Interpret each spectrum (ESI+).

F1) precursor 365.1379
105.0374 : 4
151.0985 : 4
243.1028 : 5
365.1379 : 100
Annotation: Best ion formula, uncertain: C20H22NaO5+. A better scan would help confirm this. RT 470 s.

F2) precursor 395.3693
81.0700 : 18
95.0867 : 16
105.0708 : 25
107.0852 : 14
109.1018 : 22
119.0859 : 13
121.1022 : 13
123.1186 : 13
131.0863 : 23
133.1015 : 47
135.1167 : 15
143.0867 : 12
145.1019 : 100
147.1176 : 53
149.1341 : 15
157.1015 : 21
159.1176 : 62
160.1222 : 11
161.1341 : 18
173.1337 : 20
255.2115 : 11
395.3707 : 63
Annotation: Best ion formula, uncertain: C29H47+. Likely class: Steroids and steroid derivatives. Estimated probability 0.88. RT 468 s.
Peak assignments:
- 81.0700 C6H9+
- 95.0867 C7H11+
- 105.0708 C8H9+
- 107.0852 C8H11+
- 109.1018 C8H13+
- 119.0859 C9H11+
- 121.1022 C9H13+
- 131.0863 C10H11+
- 133.1015 C10H13+
- 135.1167 C10H15+
- 143.0867 C11H11+
- 145.1019 C11H13+
- 147.1176 C11H15+
- 149.1341 C11H17+
- 157.1015 C12H13+
- 159.1176 C12H15+
- 173.1337 C13H17+
- 255.2115 C19H27+
- 395.3707 precursor
Structure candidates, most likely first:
- Ikshusterol, CCC(CCC(C)C1CCC2C3C(O)C=C4CC(O)CCC4(C)C3CCC12C)C(C)C as [M+H-2H2O]+ (0.19)
- Stigmast-4-ene-3,6-diol, CCC(CCC(C)C1CCC2C3CC(O)C4=CC(O)CCC4(C)C3CCC12C)C(C)C as [M+H-2H2O]+ (0.04)
- CCC(CCC(C)C1CCC2C3C=CC4=CC=CCC4(C)C3CCC12C)C(C)C as [M+H]+ (0.04)
- something else (0.73)

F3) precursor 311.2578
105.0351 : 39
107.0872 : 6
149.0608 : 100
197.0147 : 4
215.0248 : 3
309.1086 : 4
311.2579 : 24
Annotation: Tentative formulas, best first: C19H35O3+ 0.74. Assuming C19H35O3+: fragment formulas: 107.0872 C8H11+, 105.0351 C7H5O+. RT 456 s.

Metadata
Organism or sample type: Homo sapiens
Instrument: maXis
Preparation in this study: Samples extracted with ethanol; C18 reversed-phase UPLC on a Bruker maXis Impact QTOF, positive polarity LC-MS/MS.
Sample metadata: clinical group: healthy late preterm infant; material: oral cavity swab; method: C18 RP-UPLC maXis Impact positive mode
